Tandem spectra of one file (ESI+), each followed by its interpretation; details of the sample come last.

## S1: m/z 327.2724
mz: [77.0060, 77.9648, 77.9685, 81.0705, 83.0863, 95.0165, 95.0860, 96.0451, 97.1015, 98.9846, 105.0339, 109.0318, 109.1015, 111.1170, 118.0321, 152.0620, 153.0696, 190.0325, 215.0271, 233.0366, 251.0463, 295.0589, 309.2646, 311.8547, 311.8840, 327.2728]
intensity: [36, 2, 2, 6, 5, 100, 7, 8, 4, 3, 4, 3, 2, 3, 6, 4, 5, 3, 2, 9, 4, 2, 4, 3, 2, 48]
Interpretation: Small ions: 96.0451 C5H6NO+, 95.0860 C7H11+, 81.0705 C6H9+. Observed at 7.8 min.

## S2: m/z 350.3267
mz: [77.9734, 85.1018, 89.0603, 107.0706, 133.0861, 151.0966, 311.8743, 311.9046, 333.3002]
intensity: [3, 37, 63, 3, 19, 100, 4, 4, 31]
ion: [null, "C6H13+", null, null, null, "C6H15O4+", null, null, "C19H41O4+ (NH3 lost)"]
Interpretation: Tentatively 2-[2-(2-tridecoxyethoxy)ethoxy]ethanol, CCCCCCCCCCCCCOCCOCCOCCO or a related isomer (C19H40O4, [M+NH4]+). Observed at 8.2 min.
Possible structures for C19H40O4 [M+NH4]+ (probability): 57% 2-[2-(2-tridecoxyethoxy)ethoxy]ethanol, CCCCCCCCCCCCCOCCOCCOCCO | 43% not listed

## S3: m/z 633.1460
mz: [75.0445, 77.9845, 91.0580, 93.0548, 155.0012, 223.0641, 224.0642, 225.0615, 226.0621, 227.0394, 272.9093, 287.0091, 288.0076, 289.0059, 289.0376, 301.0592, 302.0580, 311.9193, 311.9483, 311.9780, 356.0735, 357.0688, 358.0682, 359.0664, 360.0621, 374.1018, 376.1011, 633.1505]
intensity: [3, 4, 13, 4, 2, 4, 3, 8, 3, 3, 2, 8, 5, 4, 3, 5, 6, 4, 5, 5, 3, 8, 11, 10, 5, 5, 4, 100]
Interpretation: Small ions: 93.0548 C3H9O3+, 75.0445 C3H7O2+. Observed at 8.9 min.

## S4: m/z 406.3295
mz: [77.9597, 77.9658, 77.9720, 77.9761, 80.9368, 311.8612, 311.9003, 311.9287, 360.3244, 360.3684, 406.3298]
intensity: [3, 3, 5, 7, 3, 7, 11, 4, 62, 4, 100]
ion: [null, null, null, null, null, null, null, null, "C22H43NNaO+ (CH2O2 lost)", null, "precursor"]
Interpretation: Best ion formula, uncertain: C23H45NNaO3+. Observed at 8.9 min.
Possible structures for C23H45NO3 [M+Na]+ (probability): 30% Serinolamide A, CCCCCCCCCCCCCC=CCCC(=O)N(C)C(CO)COC | 70% not listed

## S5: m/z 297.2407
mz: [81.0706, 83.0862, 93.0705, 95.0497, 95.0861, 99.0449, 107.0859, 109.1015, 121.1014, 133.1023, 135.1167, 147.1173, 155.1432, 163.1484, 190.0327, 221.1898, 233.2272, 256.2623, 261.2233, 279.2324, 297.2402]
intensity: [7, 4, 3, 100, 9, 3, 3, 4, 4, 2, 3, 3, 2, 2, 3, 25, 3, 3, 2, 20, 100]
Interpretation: Small ions: 95.0861 C7H11+, 95.0497 C6H7O+, 81.0706 C6H9+. Observed at 8.1 min.

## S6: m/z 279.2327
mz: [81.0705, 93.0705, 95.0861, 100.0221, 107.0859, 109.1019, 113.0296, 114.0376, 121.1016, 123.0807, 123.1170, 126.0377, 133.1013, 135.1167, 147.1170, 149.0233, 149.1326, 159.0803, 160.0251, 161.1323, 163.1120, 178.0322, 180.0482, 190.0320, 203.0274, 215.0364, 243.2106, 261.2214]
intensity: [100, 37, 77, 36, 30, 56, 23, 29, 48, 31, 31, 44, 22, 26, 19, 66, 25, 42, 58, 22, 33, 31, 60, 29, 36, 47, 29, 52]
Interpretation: Small ions: 161.1323 C12H17+, 149.1326 C11H17+, 147.1170 C11H15+, 135.1167 C10H15+, 133.1013 C10H13+, 123.1170 C9H15+, 123.0807 C8H11O+, 121.1016 C9H13+, 109.1019 C8H13+, 107.0859 C8H11+, 95.0861 C7H11+, 93.0705 C7H9+, 81.0705 C6H9+. Observed at 7.5 min.

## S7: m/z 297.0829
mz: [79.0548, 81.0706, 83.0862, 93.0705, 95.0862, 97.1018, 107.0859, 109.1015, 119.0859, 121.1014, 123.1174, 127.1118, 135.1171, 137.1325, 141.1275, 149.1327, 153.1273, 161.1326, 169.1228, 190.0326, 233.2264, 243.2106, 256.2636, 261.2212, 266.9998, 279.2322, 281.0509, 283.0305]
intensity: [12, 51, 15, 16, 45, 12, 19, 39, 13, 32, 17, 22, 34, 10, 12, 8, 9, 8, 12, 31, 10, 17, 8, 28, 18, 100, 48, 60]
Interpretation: Likely metal adduct ion. This scan alone may not settle the call. Observed at 7.7 min.

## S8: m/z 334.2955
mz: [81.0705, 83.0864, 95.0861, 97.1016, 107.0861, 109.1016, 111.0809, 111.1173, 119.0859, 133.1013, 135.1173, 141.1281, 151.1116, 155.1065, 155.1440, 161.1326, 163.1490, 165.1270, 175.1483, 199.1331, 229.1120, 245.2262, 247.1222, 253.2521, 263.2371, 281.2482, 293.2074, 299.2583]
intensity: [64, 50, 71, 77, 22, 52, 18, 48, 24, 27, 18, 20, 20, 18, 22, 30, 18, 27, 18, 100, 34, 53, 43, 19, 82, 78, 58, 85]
ion: ["C6H9+", "C6H11+", "C7H11+", "C7H13+", "C8H11+", "C8H13+", "C7H11O+", "C8H15+", "C9H11+", "C10H13+", "C10H15+", "C9H17O+", "C10H15O+", "C9H15O2+", "C10H19O+", "C12H17+", "C12H19+", "C11H17O+", "C13H19+", null, null, "C18H29+ (H11NO4 lost)", null, null, "C18H31O+ (H9NO3 lost)", "C18H33O2+ (2 H2O + NH3 lost)", null, "C18H35O3+ (H2O + NH3 lost)"]
Interpretation: Likely formula C18H36O4 ([M+NH4]+, ion C18H40NO4+). Observed at 7.7 min.
Possible structures for C18H36O4 [M+NH4]+ (probability): 8% 9,10-Dihydroxystearic acid, CCCCCCCCC(O)C(O)CCCCCCCC(=O)O | 7% 9,18-dihydroxyoctadecanoic acid, O=C(O)CCCCCCCC(O)CCCCCCCCCO | 6% 10,18-dihydroxyoctadecanoic acid, O=C(O)CCCCCCCCC(O)CCCCCCCCO | 79% not listed

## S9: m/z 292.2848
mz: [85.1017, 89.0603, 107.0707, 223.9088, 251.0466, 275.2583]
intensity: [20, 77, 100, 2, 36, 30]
ion: ["C6H13+", null, "C4H11O3+", null, null, "C16H35O3+ (NH3 lost)"]
Interpretation: Tentatively 2-(2-dodecoxyethoxy)ethanol, CCCCCCCCCCCCOCCOCCO or a related isomer (C16H34O3, [M+NH4]+). Observed at 8.3 min.
Possible structures for C16H34O3 [M+NH4]+ (probability): 53% 2-(2-dodecoxyethoxy)ethanol, CCCCCCCCCCCCOCCOCCO | 4% 2-[2-(10-methylundecoxy)ethoxy]ethanol, CC(C)CCCCCCCCCOCCOCCO | 3% 2-[2-(9-methylundecoxy)ethoxy]ethanol, CCC(C)CCCCCCCCOCCOCCO | 40% not listed

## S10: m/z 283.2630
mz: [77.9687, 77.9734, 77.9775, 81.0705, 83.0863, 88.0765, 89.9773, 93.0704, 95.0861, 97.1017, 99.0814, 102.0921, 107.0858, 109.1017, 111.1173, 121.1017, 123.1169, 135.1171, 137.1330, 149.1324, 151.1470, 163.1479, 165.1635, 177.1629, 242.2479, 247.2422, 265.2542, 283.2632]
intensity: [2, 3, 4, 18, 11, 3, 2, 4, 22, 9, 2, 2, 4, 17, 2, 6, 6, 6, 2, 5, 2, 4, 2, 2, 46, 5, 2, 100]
ion: [null, null, null, "C6H9+", "C6H11+", null, null, "C7H9+", "C7H11+", "C7H13+", "C6H11O+", null, "C8H11+", "C8H13+", "C8H15+", "C9H13+", "C9H15+", "C10H15+", "C10H17+", "C11H17+", null, null, "C12H21+", null, null, "C18H31+ (2 H2O lost)", "C18H33O+ (H2O lost)", "precursor"]
Interpretation: Ion formula C18H35O2+; adduct and structure open. Observed at 8.3 min.

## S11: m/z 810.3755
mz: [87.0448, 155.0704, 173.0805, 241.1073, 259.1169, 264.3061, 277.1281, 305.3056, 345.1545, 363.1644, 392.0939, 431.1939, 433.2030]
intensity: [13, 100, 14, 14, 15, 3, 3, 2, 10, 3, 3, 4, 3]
ion: ["C4H7O2+", "C8H11O3+", "C8H13O4+", "C12H17O5+", null, null, null, null, "C16H25O8+", null, null, "C20H31O10+", null]
Interpretation: [M+NH4]+ of C36H56O19, probably CC(O)CC(=O)OC(C)CC(=O)OC(C)CC(=O)OC(C)CC(=O)OC(C)CC(=O)OC(C)CC(=O)OC(C)CC(=O)OC(C)CC(=O)OC(C)CC(=O)O. Observed at 7.5 min.
Possible structures for C36H56O19 [M+NH4]+ (probability): 75% CC(O)CC(=O)OC(C)CC(=O)OC(C)CC(=O)OC(C)CC(=O)OC(C)CC(=O)OC(C)CC(=O)OC(C)CC(=O)OC(C)CC(=O)OC(C)CC(=O)O | 25% not listed

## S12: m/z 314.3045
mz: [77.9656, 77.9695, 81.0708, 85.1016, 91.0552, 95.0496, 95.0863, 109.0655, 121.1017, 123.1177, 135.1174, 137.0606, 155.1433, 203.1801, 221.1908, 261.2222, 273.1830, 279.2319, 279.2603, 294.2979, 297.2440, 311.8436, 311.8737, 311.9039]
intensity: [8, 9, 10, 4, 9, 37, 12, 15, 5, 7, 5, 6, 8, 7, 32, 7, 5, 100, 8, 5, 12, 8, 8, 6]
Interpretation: Small ions: 109.0655 C7H9O+, 95.0863 C7H11+, 95.0496 C6H7O+, 91.0552 C7H7+, 81.0708 C6H9+. Observed at 8.0 min.

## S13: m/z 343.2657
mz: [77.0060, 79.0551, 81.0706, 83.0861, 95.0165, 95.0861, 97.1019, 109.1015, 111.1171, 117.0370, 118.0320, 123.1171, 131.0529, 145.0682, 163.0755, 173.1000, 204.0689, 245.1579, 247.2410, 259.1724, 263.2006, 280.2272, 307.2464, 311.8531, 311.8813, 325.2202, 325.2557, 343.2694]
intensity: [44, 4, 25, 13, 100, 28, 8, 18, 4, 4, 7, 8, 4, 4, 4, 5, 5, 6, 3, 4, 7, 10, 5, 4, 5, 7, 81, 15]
ion: ["C2H5OS+", null, "C6H9+", "C6H11+", "C2H7O2S+", "C7H11+", "C7H13+", "C8H13+", null, null, null, "C9H15+", null, null, null, "C9H17OS+", null, "C13H25O2S+ (C7H14 lost)", null, "C14H27O2S+ (C6H12 lost)", null, null, "C20H35S+ (2 H2O lost)", null, null, null, "C20H37OS+ (H2O lost)", "precursor"]
Interpretation: Likely formula C20H38O2S ([M+H]+, ion C20H39O2S+). Observed at 7.4 min.
Possible structures for C20H38O2S [M+H]+ (probability): 18% CCCCCC=CCC=CCCCCCCCCS(=O)CCO (in silico) | 82% not listed

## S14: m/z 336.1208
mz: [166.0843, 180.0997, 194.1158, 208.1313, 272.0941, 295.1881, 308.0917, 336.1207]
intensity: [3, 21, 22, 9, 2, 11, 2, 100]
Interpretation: Best ion formula, uncertain: C18H19NNaO4+. Observed at 7.6 min.

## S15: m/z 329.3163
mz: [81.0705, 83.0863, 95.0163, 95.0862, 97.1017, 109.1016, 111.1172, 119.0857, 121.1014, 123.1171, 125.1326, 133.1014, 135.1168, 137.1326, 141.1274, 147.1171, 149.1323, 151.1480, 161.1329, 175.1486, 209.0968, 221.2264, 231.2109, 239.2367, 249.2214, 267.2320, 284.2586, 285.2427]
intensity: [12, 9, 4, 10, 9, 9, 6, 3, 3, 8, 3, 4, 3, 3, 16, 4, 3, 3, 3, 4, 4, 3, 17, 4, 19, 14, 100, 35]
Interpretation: Neutral losses: C2H7N to 284.2586. Small ions: 123.1171 C9H15+, 111.1172 C8H15+, 109.1016 C8H13+, 97.1017 C7H13+, 95.0862 C7H11+, 83.0863 C6H11+, 81.0705 C6H9+. Observed at 7.8 min.

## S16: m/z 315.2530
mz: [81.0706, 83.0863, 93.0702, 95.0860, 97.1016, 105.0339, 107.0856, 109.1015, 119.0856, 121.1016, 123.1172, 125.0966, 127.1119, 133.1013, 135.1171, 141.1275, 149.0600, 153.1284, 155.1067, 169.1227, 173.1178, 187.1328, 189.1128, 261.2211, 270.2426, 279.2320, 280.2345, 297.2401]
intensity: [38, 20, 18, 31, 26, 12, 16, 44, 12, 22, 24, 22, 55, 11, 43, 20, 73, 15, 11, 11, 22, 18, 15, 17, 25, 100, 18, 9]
ion: ["C6H9+", "C6H11+", "C7H9+", "C7H11+", "C7H13+", "C7H5O+", "C8H11+", "C8H13+", "C9H11+", "C9H13+", "C9H15+", "C8H13O+", "C8H15O+", "C10H13+", "C10H15+", "C9H17O+", null, "C10H17O+", "C9H15O2+", "C10H17O2+", "C9H17O3+", "C10H19O3+", "C9H17O4+", "C18H29O+ (3 H2O lost)", null, "C18H31O2+ (2 H2O lost)", null, null]
Interpretation: A weak lead: FA 18:1;O2, C18H34O4, [M+H]+. Observed at 7.7 min.

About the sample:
Species: Escherichia coli
Instrument: Q Exactive
Preparation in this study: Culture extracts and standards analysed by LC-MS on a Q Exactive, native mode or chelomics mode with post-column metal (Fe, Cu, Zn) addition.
Strain: Nissle
Method: with iron addition
Treatment: domoic acid
Material: culture extract
Study: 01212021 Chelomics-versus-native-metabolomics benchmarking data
